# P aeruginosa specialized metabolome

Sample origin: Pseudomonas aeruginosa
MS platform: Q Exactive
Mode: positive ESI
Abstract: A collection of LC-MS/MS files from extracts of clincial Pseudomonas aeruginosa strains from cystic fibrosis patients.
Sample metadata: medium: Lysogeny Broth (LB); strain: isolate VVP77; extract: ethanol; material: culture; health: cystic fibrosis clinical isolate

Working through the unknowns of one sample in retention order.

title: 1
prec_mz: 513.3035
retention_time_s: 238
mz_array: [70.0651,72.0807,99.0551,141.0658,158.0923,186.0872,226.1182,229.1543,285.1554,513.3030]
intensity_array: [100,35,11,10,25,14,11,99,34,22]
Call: Ion formula probably C23H41N6O7+. (p = 0.59)

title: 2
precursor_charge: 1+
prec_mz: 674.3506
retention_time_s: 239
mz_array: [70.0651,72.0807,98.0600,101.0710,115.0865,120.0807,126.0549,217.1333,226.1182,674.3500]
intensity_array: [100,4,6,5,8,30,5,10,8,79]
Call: Tentatively CC(C)C(NC(=O)C(CO)NC(=O)C(CCC(N)=O)NC(=O)C1CCCN1C(=O)C1CCCN1C(=O)C(N)Cc1ccccc1)C(=O)O or a related isomer (C32H47N7O9, [M+H]+). (p = 0.70).
Structure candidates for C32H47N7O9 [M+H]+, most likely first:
- CC(C)C(NC(=O)C(CO)NC(=O)C(CCC(N)=O)NC(=O)C1CCCN1C(=O)C1CCCN1C(=O)C(N)Cc1ccccc1)C(=O)O (0.70)
- other (0.30)

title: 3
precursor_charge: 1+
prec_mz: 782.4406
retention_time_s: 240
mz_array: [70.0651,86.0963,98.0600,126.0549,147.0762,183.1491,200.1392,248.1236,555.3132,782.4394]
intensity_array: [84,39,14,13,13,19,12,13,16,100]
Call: Tentatively CCC(C)C(NC(=O)C(N)CC(N)=O)C(=O)N1CCCC1C(=O)N1CCCC1C(=O)NC(CC(C)C)C(=O)NC(C(=O)NC(CCC(N)=O)C(=O)O)C(C)O or a related isomer (C35H59N9O11, [M+H]+). (p = 0.51).
Structure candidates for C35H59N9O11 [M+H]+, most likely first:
- CCC(C)C(NC(=O)C(N)CC(N)=O)C(=O)N1CCCC1C(=O)N1CCCC1C(=O)NC(CC(C)C)C(=O)NC(C(=O)NC(CCC(N)=O)C(=O)O)C(C)O (0.10)
- other (0.90)

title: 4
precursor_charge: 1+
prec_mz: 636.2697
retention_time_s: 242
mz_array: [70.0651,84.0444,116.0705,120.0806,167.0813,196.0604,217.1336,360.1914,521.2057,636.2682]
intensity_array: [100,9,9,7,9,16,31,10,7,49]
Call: Ion C29H42N5O9S+, likely [M+H]+ of C29H41N5O9S; structure open. This scan alone may not settle the call. (p = 0.82).
Structure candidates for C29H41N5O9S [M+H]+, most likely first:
- CS(=O)CCC(NC(=O)C(N)CCC(=O)O)C(=O)N1CCCC1C(=O)NC(Cc1ccccc1)C(=O)N1CCCC1C(=O)O (in silico) (0.12)
- other (0.88)

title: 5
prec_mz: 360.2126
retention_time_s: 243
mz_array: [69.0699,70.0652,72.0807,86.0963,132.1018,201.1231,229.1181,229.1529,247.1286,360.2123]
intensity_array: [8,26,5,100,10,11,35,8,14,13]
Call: Tentatively Leu-Asp-Ile, CCC(C)C(NC(=O)C(CC(=O)O)NC(=O)C(N)CC(C)C)C(=O)O or a related isomer (C16H29N3O6, [M+H]+). (p = 0.51).
Structure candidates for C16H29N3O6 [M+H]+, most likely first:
- Ile-Asp-Ile, CCC(C)C(N)C(=O)NC(CC(=O)O)C(=O)NC(C(=O)O)C(C)CC (0.13)
- Leu-Asp-Ile, CCC(C)C(NC(=O)C(CC(=O)O)NC(=O)C(N)CC(C)C)C(=O)O (0.08)
- Ile-Asp-Leu, CCC(C)C(N)C(=O)NC(CC(=O)O)C(=O)NC(CC(C)C)C(=O)O (0.06)
- Leu-Asp-Leu, CC(C)CC(N)C(=O)NC(CC(=O)O)C(=O)NC(CC(C)C)C(=O)O (0.06)
- other (0.67)

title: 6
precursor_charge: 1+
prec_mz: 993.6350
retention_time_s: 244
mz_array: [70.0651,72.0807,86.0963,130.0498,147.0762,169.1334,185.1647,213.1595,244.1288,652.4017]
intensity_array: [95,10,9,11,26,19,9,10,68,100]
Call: Low-mass fragments fit 169.1334 C9H17N2O+, 147.0762 C5H11N2O3+, 70.0651 C4H8N+. Formula: undetermined. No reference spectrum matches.

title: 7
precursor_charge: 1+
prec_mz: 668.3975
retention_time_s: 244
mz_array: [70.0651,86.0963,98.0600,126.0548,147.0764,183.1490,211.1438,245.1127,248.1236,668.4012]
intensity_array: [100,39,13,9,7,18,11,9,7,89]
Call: Low-mass fragments fit 98.0600 C5H8NO+, 86.0963 C5H12N+, 70.0651 C4H8N+. Formula: undetermined. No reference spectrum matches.

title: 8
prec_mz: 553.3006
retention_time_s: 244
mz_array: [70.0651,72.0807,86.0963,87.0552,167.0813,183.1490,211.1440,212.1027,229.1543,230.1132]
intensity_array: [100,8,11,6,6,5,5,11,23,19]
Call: Ion C25H41N6O8+, likely [M+H]+ of C25H40N6O8; structure open. (p = 0.76)

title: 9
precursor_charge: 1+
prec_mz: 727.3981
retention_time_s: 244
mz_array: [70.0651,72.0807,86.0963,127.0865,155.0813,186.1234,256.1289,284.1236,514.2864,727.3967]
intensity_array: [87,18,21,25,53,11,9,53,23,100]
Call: Ion formula probably C32H55N8O11+. (p = 0.64)

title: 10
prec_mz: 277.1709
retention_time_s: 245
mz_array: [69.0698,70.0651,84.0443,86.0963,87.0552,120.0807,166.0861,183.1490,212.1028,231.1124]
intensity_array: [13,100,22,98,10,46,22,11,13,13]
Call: Low-mass fragments fit 120.0807 C8H10N+, 86.0963 C5H12N+, 70.0651 C4H8N+. Formula: undetermined. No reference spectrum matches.

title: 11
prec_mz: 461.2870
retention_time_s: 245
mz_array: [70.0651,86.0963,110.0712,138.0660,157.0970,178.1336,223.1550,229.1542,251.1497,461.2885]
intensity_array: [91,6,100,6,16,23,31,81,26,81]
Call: Ion formula probably C23H37N6O4+. Another ion of the same compound would help confirm this. (p = 0.87)

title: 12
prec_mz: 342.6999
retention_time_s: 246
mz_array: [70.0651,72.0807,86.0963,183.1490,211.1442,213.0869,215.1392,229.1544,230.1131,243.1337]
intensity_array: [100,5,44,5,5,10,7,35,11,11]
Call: Low-mass fragments fit 86.0963 C5H12N+, 70.0651 C4H8N+. Formula: undetermined. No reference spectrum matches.

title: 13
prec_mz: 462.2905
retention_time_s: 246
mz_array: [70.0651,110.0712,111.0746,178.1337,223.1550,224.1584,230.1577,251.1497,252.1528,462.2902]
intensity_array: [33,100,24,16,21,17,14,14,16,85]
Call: Low-mass fragments fit 110.0712 C5H8N3+, 70.0651 C4H8N+. Formula: undetermined. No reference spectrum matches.

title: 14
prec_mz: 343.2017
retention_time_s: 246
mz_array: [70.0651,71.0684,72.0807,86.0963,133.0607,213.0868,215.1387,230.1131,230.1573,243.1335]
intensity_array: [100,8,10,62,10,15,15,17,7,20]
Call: Ion formula probably C20H27N2O3+. This spectrum alone may not be enough to confirm it. (p = 0.56)

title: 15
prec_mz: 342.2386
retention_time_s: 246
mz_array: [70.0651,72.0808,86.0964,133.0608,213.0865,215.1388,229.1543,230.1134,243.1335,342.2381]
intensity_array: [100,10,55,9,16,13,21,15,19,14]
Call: Ion C17H32N3O4+, likely [M+H]+ of C17H31N3O4; structure open. Likely class: Carboxylic acids and derivatives. (p = 1.00).
Structure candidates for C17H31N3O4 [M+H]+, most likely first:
- Pro-Ile-Ile, CCC(C)C(NC(=O)C(NC(=O)C1CCCN1)C(C)CC)C(=O)O (0.06)
- diprotin A, CCC(C)C(N)C(=O)N1CCCC1C(=O)NC(C(=O)O)C(C)CC (0.05)
- other (0.89)
